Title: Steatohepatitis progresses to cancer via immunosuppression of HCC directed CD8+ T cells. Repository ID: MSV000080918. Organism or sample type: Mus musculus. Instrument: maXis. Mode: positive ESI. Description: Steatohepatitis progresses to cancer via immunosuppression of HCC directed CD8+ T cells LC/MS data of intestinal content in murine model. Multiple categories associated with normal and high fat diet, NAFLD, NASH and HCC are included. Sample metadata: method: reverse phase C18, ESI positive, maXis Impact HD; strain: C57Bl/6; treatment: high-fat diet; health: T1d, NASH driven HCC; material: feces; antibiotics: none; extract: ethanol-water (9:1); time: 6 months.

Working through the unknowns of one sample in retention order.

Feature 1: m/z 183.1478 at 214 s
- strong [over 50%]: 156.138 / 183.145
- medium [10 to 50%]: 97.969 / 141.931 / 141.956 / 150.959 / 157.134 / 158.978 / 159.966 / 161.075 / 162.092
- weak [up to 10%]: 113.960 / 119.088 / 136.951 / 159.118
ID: Precursor loses HCN to 156.138. By mass alone: 157.134 C8H17N2O+.

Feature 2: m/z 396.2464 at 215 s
- strong [over 50%]: 213.121 [C10H17N2O3+]
- medium [10 to 50%]: 214.127
- weak [up to 10%]: 86.098 / 116.069 / 136.073 / 150.055 / 157.100 / 157.134 / 166.087 / 172.074 / 177.088 / 180.102 / 184.131 / 221.129 / 227.116 / 229.101 / 243.174 / 255.111 / 263.139 [C14H19N2O3+] / 394.208 / 394.264 / 394.296
ID: Likely formula C20H33N3O5 ([M+H]+, ion C20H34N3O5+). This scan alone may not settle the call. Confidence 0.71.

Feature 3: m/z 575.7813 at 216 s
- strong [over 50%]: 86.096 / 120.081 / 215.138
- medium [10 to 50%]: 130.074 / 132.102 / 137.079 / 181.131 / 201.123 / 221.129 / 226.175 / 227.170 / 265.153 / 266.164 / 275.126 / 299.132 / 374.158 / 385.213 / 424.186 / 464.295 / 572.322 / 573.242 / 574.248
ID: By mass alone: 132.102 C6H14NO2+, 120.081 C8H10N+, 86.096 C5H12N+.

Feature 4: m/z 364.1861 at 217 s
- strong [over 50%]: 336.190 [C17H26N3O4+ (CO lost)] / 364.188 [precursor]
- medium [10 to 50%]: 93.074 / 116.070 [C5H10NO2+] / 141.095 / 153.136 / 191.084 [C15H11+] / 193.130 / 221.124 / 223.134 [C16H17N+•] / 239.139 [C12H19N2O3+] / 246.109 [C9H16N3O5+] / 251.101 [C12H15N2O4+] / 292.200 [C16H26N3O2+ (C2O3 lost)] / 320.190 / 331.107 / 331.189 / 337.198 / 345.164 / 347.191 / 347.222 / 348.680
ID: Ion formula C18H26N3O5+; adduct and structure open. This scan alone may not settle the call. Confidence 0.90.

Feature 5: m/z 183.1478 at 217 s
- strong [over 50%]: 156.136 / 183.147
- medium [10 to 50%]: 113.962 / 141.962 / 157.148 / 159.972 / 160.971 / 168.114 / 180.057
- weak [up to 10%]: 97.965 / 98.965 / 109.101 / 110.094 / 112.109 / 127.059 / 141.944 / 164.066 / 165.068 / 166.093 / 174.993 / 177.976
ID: Ion formula C10H19N2O+; adduct and structure open. This scan alone may not settle the call. Some main peaks are unassigned, so the spectrum may be mixed.

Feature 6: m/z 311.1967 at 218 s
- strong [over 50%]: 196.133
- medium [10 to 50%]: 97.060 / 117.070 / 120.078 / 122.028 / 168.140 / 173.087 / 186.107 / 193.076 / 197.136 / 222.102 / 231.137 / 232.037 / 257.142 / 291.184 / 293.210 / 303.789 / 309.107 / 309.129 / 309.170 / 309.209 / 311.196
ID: Ion formula probably C16H27N2O4+. This scan alone may not settle the call.

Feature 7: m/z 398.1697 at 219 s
- strong [over 50%]: 213.122 [C10H17N2O3+] / 227.116 [C14H15N2O+]
- medium [10 to 50%]: 209.106 [C14H13N2+] / 214.129 / 255.112 [C15H15N2O2+] / 283.107 [C16H15N2O3+] / 396.249 / 398.168 [precursor]
- weak [up to 10%]: 86.095 / 116.070 [C5H10NO2+] / 120.084 / 130.064 [C9H8N+] / 138.059 / 155.069 / 202.131 / 223.881 / 228.119 / 256.115 / 282.181 / 284.116 / 317.158 / 342.264
ID: Likely formula C21H23N3O5 ([M+H]+, ion C21H24N3O5+). Confidence 0.81.
Chance of each structure for C21H23N3O5 [M+H]+: 21% O=C(Cc1c[nH]c2ccccc12)C(=O)N1CCCC1C(=O)N1CCCC1C(=O)O (in silico); 79% not listed

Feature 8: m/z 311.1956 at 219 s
- strong [over 50%]: 196.132 [C11H18NO2+]
- medium [10 to 50%]: 136.079 / 159.074 / 167.108 / 168.137 [C10H18NO+] / 197.135 / 265.092 / 277.168 / 293.209 / 309.129 / 309.207 / 311.194 [precursor]
- weak [up to 10%]: 83.051 / 124.990 / 132.088 / 267.097 / 268.130 / 274.174 / 290.129 / 292.198 / 293.128 / 304.170
ID: Likely formula C16H26N2O4 ([M+H]+, ion C16H27N2O4+). Confidence 0.80.

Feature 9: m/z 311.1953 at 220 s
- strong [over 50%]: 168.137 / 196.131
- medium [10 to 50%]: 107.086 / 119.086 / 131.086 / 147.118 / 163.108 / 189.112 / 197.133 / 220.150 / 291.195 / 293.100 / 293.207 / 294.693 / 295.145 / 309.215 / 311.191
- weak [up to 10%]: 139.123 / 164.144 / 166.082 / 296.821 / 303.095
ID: Ion formula probably C16H27N2O4+.

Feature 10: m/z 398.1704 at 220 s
- strong [over 50%]: 213.122 [C10H17N2O3+] / 227.117 [C14H15N2O+] / 255.110 [C12H17NO5+•] / 398.170 [precursor]
- medium [10 to 50%]: 86.096 [C5H12N+] / 214.120 / 283.106 [C16H15N2O3+]
- weak [up to 10%]: 116.072 / 120.084 / 158.061 / 170.099 / 185.160 / 199.123 [C13H15N2+] / 209.106 [C14H13N2+] / 217.121 [C14H17O2+] / 227.085 [C18H11+] / 228.123 [C11H18NO4+] / 229.123 / 284.112 / 354.664 / 396.194 / 396.257
ID: Likely formula C21H23N3O5 ([M+H]+, ion C21H24N3O5+). Confidence 0.81.
Chance of each structure for C21H23N3O5 [M+H]+: 21% O=C(Cc1c[nH]c2ccccc12)C(=O)N1CCCC1C(=O)N1CCCC1C(=O)O (in silico); 79% not listed

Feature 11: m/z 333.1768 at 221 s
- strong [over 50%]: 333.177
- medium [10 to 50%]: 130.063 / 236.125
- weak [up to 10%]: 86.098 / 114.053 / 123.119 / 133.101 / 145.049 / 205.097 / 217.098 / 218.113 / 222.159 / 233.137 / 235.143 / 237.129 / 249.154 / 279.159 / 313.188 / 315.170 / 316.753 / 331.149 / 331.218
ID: Ion formula probably C16H26N2NaO4+.

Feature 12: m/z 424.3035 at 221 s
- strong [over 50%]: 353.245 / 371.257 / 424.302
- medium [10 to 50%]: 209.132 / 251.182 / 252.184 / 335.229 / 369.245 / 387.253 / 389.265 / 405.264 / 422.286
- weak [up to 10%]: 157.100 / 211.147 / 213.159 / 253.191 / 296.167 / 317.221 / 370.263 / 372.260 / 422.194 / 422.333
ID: Ion formula C24H42NO5+; adduct and structure open.

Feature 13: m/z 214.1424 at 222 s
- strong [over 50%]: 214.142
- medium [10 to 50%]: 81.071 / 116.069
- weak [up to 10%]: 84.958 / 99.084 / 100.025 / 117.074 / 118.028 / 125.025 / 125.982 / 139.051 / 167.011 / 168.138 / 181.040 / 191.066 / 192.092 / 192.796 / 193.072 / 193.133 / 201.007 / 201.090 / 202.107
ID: Likely formula C11H19NO3 ([M+H]+, ion C11H20NO3+).

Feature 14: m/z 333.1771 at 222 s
- strong [over 50%]: 236.124 [C11H19NNaO3+ (C5H7NO lost)] / 333.177 [precursor]
- medium [10 to 50%]: 237.127
- weak [up to 10%]: 81.070 [C6H9+] / 84.081 [C5H10N+] / 86.098 / 123.118 / 130.064 [C9H8N+] / 137.094 [C7H14NaO+] / 143.093 / 203.140 [C12H20NaO+] / 218.111 / 219.165 / 243.145 [C13H20N2NaO+ (C3H6O3 lost)] / 258.111 [C13H17NNaO3+ (C3H9NO lost)] / 259.112 / 261.829 / 300.213 / 313.129 / 313.178 / 313.203 / 331.185
ID: Likely formula C16H26N2O4 ([M+Na]+, ion C16H26N2NaO4+). Confidence 0.72.

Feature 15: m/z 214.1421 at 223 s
- strong [over 50%]: 116.071 [C5H10NO2+ (C6H10O lost)] / 214.141 [precursor]
- medium [10 to 50%]: 117.071
- weak [up to 10%]: 81.068 / 83.087 / 84.962 / 87.078 / 99.080 [C6H11O+] / 105.071 / 116.015 / 116.984 / 129.046 / 151.069 / 154.067 / 168.134 / 181.129 / 185.808 / 190.073 / 193.086 / 196.129 / 201.083 / 204.235
ID: Likely formula C11H19NO3 ([M+H]+, ion C11H20NO3+). This scan alone may not settle the call. Confidence 0.79.

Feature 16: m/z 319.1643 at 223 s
- strong [over 50%]: 148.076 [C9H10NO+] / 166.087 [C9H12NO2+] / 194.081 [C10H12NO3+] / 291.168 [C16H23N2O3+ (CO lost)] / 301.151 / 319.162 [precursor]
- medium [10 to 50%]: 106.069 / 124.075 [C7H10NO+] / 134.056 / 135.117 [C10H15+] / 149.084 [C9H11NO+•] / 149.135 / 194.047 / 195.082 / 202.107 [C9H16NO4+] / 254.722 / 257.143 / 273.154 / 274.164 / 283.133 / 286.167 / 317.205
ID: Likely formula C17H22N2O4 ([M+H]+, ion C17H23N2O4+). Confidence 0.88.

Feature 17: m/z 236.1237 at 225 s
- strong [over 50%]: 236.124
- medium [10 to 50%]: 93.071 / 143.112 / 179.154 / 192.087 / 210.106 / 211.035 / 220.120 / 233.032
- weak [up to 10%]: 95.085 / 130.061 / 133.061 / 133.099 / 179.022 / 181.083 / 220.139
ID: Ion formula probably C11H19NNaO3+. Possibly formed in the source.

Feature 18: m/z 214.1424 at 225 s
- strong [over 50%]: 116.071 [C5H10NO2+ (C6H10O lost)] / 214.143 [precursor]
- weak [up to 10%]: 75.044 / 81.074 / 85.102 / 99.080 [C6H11O+] / 116.050 / 117.073 / 168.112 / 168.134 / 169.076 / 177.069 / 182.048 / 183.072 / 193.086 / 195.141 / 196.130 / 202.097 / 208.056 / 210.099 / 211.071 / 212.061
ID: Likely formula C11H19NO3 ([M+H]+, ion C11H20NO3+). This scan alone may not settle the call. Confidence 0.79.

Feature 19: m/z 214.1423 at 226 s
- strong [over 50%]: 116.070 [C5H10NO2+ (C6H10O lost)] / 214.142 [precursor]
- medium [10 to 50%]: 81.070 [C6H9+]
- weak [up to 10%]: 95.088 / 99.081 [C6H11O+] / 116.007 / 117.073 / 145.002 / 154.021 / 154.054 / 160.055 / 162.008 / 167.093 / 168.137 [C10H18NO+ (CH2O2 lost)] / 177.068 / 179.090 / 191.039 / 193.085 / 195.097 / 196.131 / 201.092 / 202.102
ID: Likely formula C11H19NO3 ([M+H]+, ion C11H20NO3+). This scan alone may not settle the call. Confidence 0.79.

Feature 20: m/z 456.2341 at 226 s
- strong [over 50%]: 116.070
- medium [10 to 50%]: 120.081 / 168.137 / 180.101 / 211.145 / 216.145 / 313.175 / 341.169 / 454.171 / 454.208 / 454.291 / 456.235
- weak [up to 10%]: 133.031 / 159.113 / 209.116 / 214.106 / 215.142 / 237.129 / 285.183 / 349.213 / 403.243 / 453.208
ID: By mass alone: 120.081 C8H10N+, 116.070 C5H10NO2+.

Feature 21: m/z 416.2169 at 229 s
- strong [over 50%]: 126.091 [C7H12NO+] / 154.086 [C8H12NO2+] / 301.152 [C17H21N2O3+]
- medium [10 to 50%]: 86.097 [C5H12N+] / 116.070 [C5H10NO2+] / 117.072 / 120.081 [C8H10N+] / 126.131 / 144.081 [C10H10N+] / 168.062 [C3H10N3O5+] / 174.118 / 201.120 / 273.162 [C21H21+] / 299.135 / 302.155 / 319.200 [C18H27N2O3+ (C4H3NO2 lost)] / 394.221 / 397.204 / 414.206 / 414.274 / 416.218 [precursor]
- weak [up to 10%]: 136.076 [C8H10NO+]
ID: Ion formula probably C22H30N3O5+. This scan alone may not settle the call. Confidence 0.74.

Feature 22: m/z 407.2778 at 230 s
- strong [over 50%]: 353.246 [C24H33O2+ (3 H2O lost)] / 371.256 [C24H35O3+ (2 H2O lost)]
- medium [10 to 50%]: 147.115 / 157.098 / 159.116 [C12H15+] / 211.148 [C16H19+] / 252.187 / 253.190 / 270.195 [C19H26O+•] / 335.231 / 343.257 / 354.249 / 372.256 / 389.266 [C24H37O4+ (H2O lost)] / 390.271
- weak [up to 10%]: 123.080 [C8H11O+] / 175.143 / 183.115 [C14H15+] / 187.149 [C14H19+] / 271.200 / 325.253 [C23H33O+ (CH6O4 lost)] / 405.189
ID: Ion formula C24H39O5+; adduct and structure open. This scan alone may not settle the call. Confidence 0.98.
